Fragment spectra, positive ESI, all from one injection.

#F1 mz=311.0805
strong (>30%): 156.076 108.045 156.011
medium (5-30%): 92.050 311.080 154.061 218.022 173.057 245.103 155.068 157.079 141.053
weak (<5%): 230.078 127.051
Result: Likely Sulfadimethoxine, COc1cc(NS(=O)(=O)c2ccc(N)cc2)nc(OC)n1 (C12H14N4O4S, [M+H]+). RT = 3.9 min.
Assigned peaks: 92.050 C6H6N+ from *c1ccc(N)cc1 | 108.045 C6H6NO+ | 127.051 C5H7N2O2+ | 154.061 C6H8N3O2+ from *Nc1cc(OC)nc(OC)n1 | 156.011 C6H6NO2S+ from *S(=O)(=O)c1ccc(N)cc1 | 156.076 C6H10N3O2+ from *Nc1cc(OC)nc(OC)n1 | 173.057 C9H7N3O+• | 218.022 C6H8N3O4S+ from *S(=O)(=O)Nc1cc(OC)nc(OC)n1 | 245.103 C12H13N4O2+ | 311.080 C12H15N4O4S+ precursor
Chance of each structure for C12H14N4O4S [M+H]+: 0.79 Sulfadimethoxine, COc1cc(NS(=O)(=O)c2ccc(N)cc2)nc(OC)n1 | 0.09 sulphamoprine, COc1cc(OC)nc(NS(=O)(=O)c2ccc(N)cc2)n1 | 0.05 Sulfadoxine, COc1ncnc(NS(=O)(=O)c2ccc(N)cc2)c1OC | 0.07 none of these

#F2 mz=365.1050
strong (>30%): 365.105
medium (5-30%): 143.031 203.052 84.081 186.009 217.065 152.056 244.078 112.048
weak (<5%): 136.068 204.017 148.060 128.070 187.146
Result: Mass differences fit C6H10O5 to 203.052. By mass alone: 128.070 C6H10NO2+, 84.081 C5H10N+. Formula: undetermined. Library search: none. RT = 0.2 min

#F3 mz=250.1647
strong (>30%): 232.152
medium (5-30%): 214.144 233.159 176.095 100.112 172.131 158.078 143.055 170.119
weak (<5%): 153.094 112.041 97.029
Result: Ion formula C11H24NO5+; adduct and structure open. This scan alone may not settle the call. RT = 0.4 min

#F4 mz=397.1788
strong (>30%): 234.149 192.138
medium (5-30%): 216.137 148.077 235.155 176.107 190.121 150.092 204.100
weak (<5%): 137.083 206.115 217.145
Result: Tentative composition C19H29N2O5S+. RT = 3.7 min.
Assigned peaks: 176.107 C11H14NO+ | 192.138 C12H18NO+ | 234.149 C14H20NO2+

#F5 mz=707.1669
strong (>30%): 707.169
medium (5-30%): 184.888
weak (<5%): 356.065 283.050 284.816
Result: Likely siloxane background ion. This scan alone may not settle the call. RT = 9.6 min

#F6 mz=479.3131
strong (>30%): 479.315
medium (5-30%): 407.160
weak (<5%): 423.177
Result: Ion formula C29H44NaO4+; adduct and structure open. This ion alone may not settle the call. RT = 6.3 min

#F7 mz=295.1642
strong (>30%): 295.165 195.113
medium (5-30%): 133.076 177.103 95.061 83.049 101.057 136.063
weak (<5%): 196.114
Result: Tentative composition C15H23N2O4+. RT = 2.4 min.
Assigned peaks: 83.049 C5H7O+ | 133.076 C8H9N2+ | 177.103 C10H13N2O+ | 195.113 C10H15N2O2+ | 295.165 C15H23N2O4+ precursor

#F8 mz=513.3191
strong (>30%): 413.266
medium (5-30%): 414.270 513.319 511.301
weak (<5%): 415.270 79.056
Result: Tentative composition C29H46NaO6+. This ion alone may not settle the call. RT = 4.6 min.
Assigned peaks: 413.266 C24H38NaO4+ | 513.319 C29H46NaO6+ precursor

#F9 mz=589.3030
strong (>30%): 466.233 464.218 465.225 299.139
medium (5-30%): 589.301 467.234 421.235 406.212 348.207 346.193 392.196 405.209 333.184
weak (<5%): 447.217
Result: C33H41N4O6+; most likely C33H40N4O6 as [M+H]+. No structure assigned. RT = 4.7 min.
Assigned peaks: 299.139 C17H19N2O3+ | 333.184 C23H25O2+ | 346.193 C24H26O2+• | 348.207 C22H26N3O+ | 392.196 C23H26N3O3+ | 406.212 C24H28N3O3+ | 447.217 C28H31O5+ | 464.218 C26H30N3O5+ | 466.233 C26H32N3O5+ | 589.301 C33H41N4O6+ precursor
Chance of each structure for C33H40N4O6 [M+H]+: 0.13 CC=C1C(=CC2=NC(=Cc3[nH]c(CC4NC(=O)C(CC)=C4C)c(C)c3CCC(=O)O)C(CCC(=O)O)=C2C)NC(=O)C1C (in silico) | 0.87 none of these

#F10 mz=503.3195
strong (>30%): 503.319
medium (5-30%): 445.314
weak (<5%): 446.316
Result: Tentative composition C24H48NaO9+. RT = 6.7 min.
Chance of each structure for C24H48O9 [M+Na]+: 0.43 CCCCCCCCCCOCCOCCOCCOCCOCCOCCOCC(=O)O | 0.57 none of these

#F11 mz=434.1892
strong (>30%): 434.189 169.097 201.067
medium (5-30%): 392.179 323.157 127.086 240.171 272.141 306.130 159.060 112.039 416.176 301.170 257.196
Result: C17H32N5O4S2+; most likely C17H31N5O4S2 as [M+H]+. No structure assigned. This scan alone may not settle the call. RT = 0.4 min.
Assigned peaks: 112.039 C5H6NO2+ | 127.086 C6H11N2O+ | 169.097 C8H13N2O2+ | 201.067 C6H11N5OS+• | 240.171 C12H22N3O2+ | 301.170 C13H25N4O2S+ | 306.130 C12H24N3O2S2+ | 323.157 C12H27N4O2S2+ | 434.189 C17H32N5O4S2+ precursor

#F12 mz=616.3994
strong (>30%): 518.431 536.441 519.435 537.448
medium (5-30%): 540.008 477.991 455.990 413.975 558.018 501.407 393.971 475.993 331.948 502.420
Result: C31H58N3O7S+; most likely C31H57N3O7S as [M+H]+. No structure assigned. Class: Steroids and steroid derivatives. RT = 4.0 min.
Assigned peaks: 501.407 C28H57N2O3S+ | 502.420 C27H56N3O5+ | 518.431 C31H56N3O3+ | 536.441 C31H58N3O4+
Chance of each structure for C31H57N3O7S [M+H]+: 0.11 CC(CCC(=O)NCCCCNCCCN)C1CCC2C3C(O)CC4CC(OS(=O)(=O)O)CCC4(C)C3CC(O)C12C (in silico) | 0.05 CC(CCC(=O)NCCCNCCCCN)C1CCC2C3C(O)CC4CC(OS(=O)(=O)O)CCC4(C)C3CC(O)C12C (in silico) | 0.05 CC(CCC(=O)NCCCCNCCCN)C1CCC2C3C(OS(=O)(=O)O)CC4CC(O)CCC4(C)C3CC(O)C12C (in silico) | 0.79 none of these

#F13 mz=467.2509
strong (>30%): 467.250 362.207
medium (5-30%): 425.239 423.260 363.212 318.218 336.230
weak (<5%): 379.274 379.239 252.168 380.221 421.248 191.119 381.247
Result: Tentative composition C22H35N4O7+. RT = 2.6 min.
Assigned peaks: 318.218 C18H28N3O2+ | 362.207 C19H28N3O4+ | 381.247 C19H33N4O4+ | 423.260 C21H35N4O5+ | 425.239 C20H33N4O6+ | 467.250 C22H35N4O7+ precursor
Chance of each structure for C22H34N4O7 [M+H]+: 0.23 CC(=O)NC(CCCCN=c1ccn(CCCCC(NC(C)=O)C(=O)O)c(C)c1O)C(=O)O | 0.77 none of these

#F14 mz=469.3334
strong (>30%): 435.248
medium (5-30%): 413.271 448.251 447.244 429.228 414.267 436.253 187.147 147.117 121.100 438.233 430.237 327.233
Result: Mass differences fit C4H8 to 413.271. By mass alone: 147.117 C11H15+, 121.100 C9H13+. Formula: undetermined. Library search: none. RT = 5.7 min

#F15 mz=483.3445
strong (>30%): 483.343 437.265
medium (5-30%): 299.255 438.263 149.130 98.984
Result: Ion formula C29H48NaO4+; adduct and structure open. This ion alone may not settle the call. RT = 6.0 min

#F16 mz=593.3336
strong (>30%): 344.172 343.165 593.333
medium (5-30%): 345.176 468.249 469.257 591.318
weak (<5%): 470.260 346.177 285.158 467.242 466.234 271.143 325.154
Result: C33H45N4O6+; most likely C33H44N4O6 as [M+H]+. No structure assigned. Class: Tetrapyrroles and derivatives. RT = 4.1 min.
Assigned peaks: 343.165 C19H23N2O4+ | 344.172 C19H24N2O4+• | 468.249 C26H34N3O5+ | 593.333 C33H45N4O6+ precursor
Chance of each structure for C33H44N4O6 [M+H]+: 0.12 CCC1=C(C)C(=O)NC1CC1=NC(=Cc2[nH]c(CC3NC(=O)C(CC)C3C)c(C)c2CCC(=O)O)C(CCC(=O)O)=C1C (in silico) | 0.04 CCC=C(C)C(Cc1[nH]c(C=C2N=C(CC3NC(=O)C(C)=C3CC)C(C)=C2CCC(=O)O)c(CCC(=O)O)c1C)NC=O | 0.84 none of these

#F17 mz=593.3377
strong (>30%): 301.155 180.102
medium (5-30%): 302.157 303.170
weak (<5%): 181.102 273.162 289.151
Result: Formula candidates: C28H54N2O7PS+ (100% of fragment height). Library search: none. RT = 6.8 min

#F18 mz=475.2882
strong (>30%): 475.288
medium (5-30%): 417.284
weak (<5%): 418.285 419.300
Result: C22H44NaO9+; most likely C22H44O9 as [M+Na]+. No structure assigned. This scan alone may not settle the call. RT = 5.9 min.
Assigned peaks: 417.284 C22H41O7+ | 475.288 C22H44NaO9+ precursor
Chance of each structure for C22H44O9 [M+Na]+: 0.33 CCCCCCCCOCCOCCOCCOCCOCCOCCOCC(=O)O | 0.67 none of these

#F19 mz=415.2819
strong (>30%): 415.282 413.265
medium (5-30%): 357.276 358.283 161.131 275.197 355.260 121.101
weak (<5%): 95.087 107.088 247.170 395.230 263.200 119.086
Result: Ion formula C24H40NaO4+; adduct and structure open. RT = 6.0 min.
Assigned peaks: 119.086 C9H11+ | 121.101 C9H13+ | 247.170 C16H23O2+ | 263.200 C17H27O2+ | 275.197 C16H28NaO2+ | 355.260 C22H36NaO2+ | 357.276 C22H38NaO2+ | 415.282 C24H40NaO4+ precursor

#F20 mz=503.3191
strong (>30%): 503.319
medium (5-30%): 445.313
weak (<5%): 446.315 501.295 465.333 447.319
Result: Tentative composition C24H48NaO9+. This scan alone may not settle the call. RT = 6.6 min.
Chance of each structure for C24H48O9 [M+Na]+: 0.29 CCCCCCCCCCOCCOCCOCCOCCOCCOCCOCC(=O)O | 0.71 none of these

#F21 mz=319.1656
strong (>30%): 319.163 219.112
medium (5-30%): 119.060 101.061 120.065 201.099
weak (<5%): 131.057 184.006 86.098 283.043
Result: Formula candidates: C17H23N2O4+ (69% of fragment height). Top candidate: [M+H]+ of C17H22N2O4. If C17H23N2O4+: fragment formulas: 219.112 C12H15N2O2+, 119.060 C7H7N2+, 101.061 C5H9O2+. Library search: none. RT = 2.6 min

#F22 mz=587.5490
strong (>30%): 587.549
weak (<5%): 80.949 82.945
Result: Ion formula C36H72N2NaO2+; adduct and structure open. This ion alone may not settle the call. RT = 9.6 min

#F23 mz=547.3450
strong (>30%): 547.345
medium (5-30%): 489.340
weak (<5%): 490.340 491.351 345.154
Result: C26H52NaO10+; most likely C26H52O10 as [M+Na]+. No structure assigned. RT = 6.6 min.
Chance of each structure for C26H52O10 [M+Na]+: 0.46 CCCCCCCCCCOCCOCCOCCOCCOCCOCCOCCOCC(=O)O | 0.54 none of these

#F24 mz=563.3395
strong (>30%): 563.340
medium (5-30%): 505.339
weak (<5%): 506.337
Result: Ion formula C26H52NaO11+; adduct and structure open. This scan alone may not settle the call. RT = 5.9 min

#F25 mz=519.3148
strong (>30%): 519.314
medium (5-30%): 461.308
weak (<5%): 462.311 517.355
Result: C24H48NaO10+; most likely C24H48O10 as [M+Na]+. No structure assigned. Class: Carboxylic acids and derivatives. RT = 5.9 min.
Assigned peaks: 461.308 C22H46NaO8+ | 519.314 C24H48NaO10+ precursor
Chance of each structure for C24H48O10 [M+Na]+: 0.49 CCCCCCCCOCCOCCOCCOCCOCCOCCOCCOCC(=O)O | 0.51 none of these

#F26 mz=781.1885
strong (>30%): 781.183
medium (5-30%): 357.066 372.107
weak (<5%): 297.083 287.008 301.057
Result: Likely siloxane background ion. This scan alone may not settle the call. RT = 10.0 min

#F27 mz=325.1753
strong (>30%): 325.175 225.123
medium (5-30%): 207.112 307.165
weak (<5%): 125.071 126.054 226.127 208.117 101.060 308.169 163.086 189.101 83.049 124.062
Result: Tentative composition C16H25N2O5+. The call may need more than this one scan. RT = 2.8 min.
Assigned peaks: 101.060 C5H9O2+ | 125.071 C6H9N2O+ | 126.054 C6H8NO2+ | 207.112 C11H15N2O2+ | 225.123 C11H17N2O3+ | 307.165 C16H23N2O4+ | 325.175 C16H25N2O5+ precursor

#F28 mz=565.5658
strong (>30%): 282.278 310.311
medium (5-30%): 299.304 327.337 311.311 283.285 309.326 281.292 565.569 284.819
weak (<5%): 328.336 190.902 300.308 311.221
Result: [M+H]+ of C36H72N2O2; probably N-[2-(hexadecanoylamino)ethyl]octadecanamide, CCCCCCCCCCCCCCCCCC(=O)NCCNC(=O)CCCCCCCCCCCCCCC or a near isomer. RT = 9.6 min.
Assigned peaks: 282.278 C18H36NO+ | 309.326 C20H41N2+ | 310.311 C20H40NO+ | 327.337 C20H43N2O+ | 565.569 C36H73N2O2+ precursor
Chance of each structure for C36H72N2O2 [M+H]+: 0.73 N-[2-(hexadecanoylamino)ethyl]octadecanamide, CCCCCCCCCCCCCCCCCC(=O)NCCNC(=O)CCCCCCCCCCCCCCC | 0.27 none of these

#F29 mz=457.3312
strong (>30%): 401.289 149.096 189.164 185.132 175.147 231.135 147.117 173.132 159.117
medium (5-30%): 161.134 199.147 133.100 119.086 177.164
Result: C29H45O4+; most likely C29H44O4 as [M+H]+. No structure assigned. RT = 6.6 min.
Assigned peaks: 119.086 C9H11+ | 133.100 C10H13+ | 147.117 C11H15+ | 149.096 C10H13O+ | 159.117 C12H15+ | 173.132 C13H17+ | 175.147 C13H19+ | 177.164 C13H21+ | 185.132 C14H17+ | 189.164 C14H21+ | 199.147 C15H19+
Chance of each structure for C29H44O4 [M+H]+: 0.15 30-Norhederagenin, C=C1CCC2(C(=O)O)CCC3(C)C(=CCC4C5(C)CCC(O)C(C)(CO)C5CCC43C)C2C1 | 0.10 CC(C)=CCCC1=C2C(CC3(C)C2CC(O)C2C4(C)CCC(O)C(C)C4CCC23C)OC1=O | 0.75 none of these

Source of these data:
Organism: Mus musculus
Instrument: maXis
Preparation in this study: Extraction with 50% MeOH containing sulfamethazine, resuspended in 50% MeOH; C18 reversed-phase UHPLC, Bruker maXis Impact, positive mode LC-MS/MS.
This injection: latitude and longitude as deposited: 34.15 N, 118.14 W; material: cecal content; time: post-injection day 10; method: C18 UHPLC maXis positive; extract: 50% methanol; treatment: control (no stimulation); genotype: ChAT-Cre
Data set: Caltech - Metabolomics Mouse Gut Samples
Keywords: mouse, fecal, cecum
